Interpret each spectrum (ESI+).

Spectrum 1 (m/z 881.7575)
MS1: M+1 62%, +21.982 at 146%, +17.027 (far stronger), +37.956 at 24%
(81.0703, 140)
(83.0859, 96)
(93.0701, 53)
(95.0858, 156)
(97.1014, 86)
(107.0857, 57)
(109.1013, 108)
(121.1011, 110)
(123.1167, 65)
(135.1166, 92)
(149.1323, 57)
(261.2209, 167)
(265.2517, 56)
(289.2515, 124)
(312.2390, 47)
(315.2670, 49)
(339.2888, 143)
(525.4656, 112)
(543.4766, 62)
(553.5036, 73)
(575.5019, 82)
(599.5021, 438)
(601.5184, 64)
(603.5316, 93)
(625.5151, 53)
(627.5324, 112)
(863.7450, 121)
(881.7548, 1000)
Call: Likely formula C57H100O6 ([M+H]+, ion C57H101O6+). Class: Glycerolipids. Retention time: 17.1 min. Collision energy 25.
Peaks: 81.0703 C6H9+ | 83.0859 C6H11+ | 93.0701 C7H9+ | 95.0858 C7H11+ | 97.1014 C7H13+ | 107.0857 C8H11+ | 109.1013 C8H13+ | 121.1011 C9H13+ | 123.1167 C9H15+ | 135.1166 C10H15+ | 149.1323 C11H17+ | 261.2209 C18H29O+ | 265.2517 C18H33O+ | 339.2888 C21H39O3+ | 525.4656 C36H61O2+ | 543.4766 C36H63O3+ | 575.5019 C37H67O4+ | 599.5021 C39H67O4+ | 601.5184 C39H69O4+ | 881.7548 precursor

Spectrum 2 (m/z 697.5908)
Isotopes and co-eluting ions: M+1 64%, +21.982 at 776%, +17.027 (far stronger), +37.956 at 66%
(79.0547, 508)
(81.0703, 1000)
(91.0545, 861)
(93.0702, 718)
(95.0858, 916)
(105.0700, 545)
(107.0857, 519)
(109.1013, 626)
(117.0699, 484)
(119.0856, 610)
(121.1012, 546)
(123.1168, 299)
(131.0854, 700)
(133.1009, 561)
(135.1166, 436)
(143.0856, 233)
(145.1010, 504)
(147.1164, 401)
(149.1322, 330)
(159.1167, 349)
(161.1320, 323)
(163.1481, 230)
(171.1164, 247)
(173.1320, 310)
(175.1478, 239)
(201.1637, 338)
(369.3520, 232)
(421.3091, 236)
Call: Tentative formulas, best first: C49H77O2+ (score 0.81, explains 100%). Top candidate: [M+H]+ of C49H76O2. Under C49H77O2+: fragments: 421.3091 C29H41O2+, 369.3520 C27H45+, 201.1637 C15H21+, 175.1478 C13H19+, 173.1320 C13H17+, 171.1164 C13H15+, 163.1481 C12H19+, 161.1320 C12H17+, 159.1167 C12H15+, 149.1322 C11H17+, 147.1164 C11H15+, 145.1010 C11H13+, 143.0856 C11H11+, 135.1166 C10H15+, 133.1009 C10H13+, 131.0854 C10H11+, 123.1168 C9H15+, 121.1012 C9H13+, 119.0856 C9H11+, 117.0699 C9H9+, 109.1013 C8H13+, 107.0857 C8H11+, 105.0700 C8H9+, 95.0858 C7H11+, 93.0702 C7H9+, 91.0545 C7H7+, 81.0703 C6H9+, 79.0547 C6H7+. Retention time: 17.1 min. Collision energy 25.

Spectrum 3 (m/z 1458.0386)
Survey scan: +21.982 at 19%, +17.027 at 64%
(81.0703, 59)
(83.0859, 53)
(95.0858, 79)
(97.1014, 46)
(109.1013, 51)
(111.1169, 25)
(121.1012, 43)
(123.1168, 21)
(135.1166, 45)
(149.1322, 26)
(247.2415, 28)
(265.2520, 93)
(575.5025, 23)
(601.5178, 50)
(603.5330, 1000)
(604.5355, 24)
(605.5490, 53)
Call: Ion formula C81H151O17P2+; adduct and structure open. Much of the strong signal is not assigned to this ion. Retention time: 17.1 min. Collision energy 25.

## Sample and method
Organism or sample type: Homo sapiens
MS platform: ABI Sciex 6600 TripleTOF
Study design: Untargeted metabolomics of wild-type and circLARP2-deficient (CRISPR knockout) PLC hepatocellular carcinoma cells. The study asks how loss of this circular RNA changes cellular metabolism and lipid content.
Genotype: wild type
Strain: PLC/PRF/5 (PLC) hepatocellular carcinoma cell line
Material: Cultured cells
Run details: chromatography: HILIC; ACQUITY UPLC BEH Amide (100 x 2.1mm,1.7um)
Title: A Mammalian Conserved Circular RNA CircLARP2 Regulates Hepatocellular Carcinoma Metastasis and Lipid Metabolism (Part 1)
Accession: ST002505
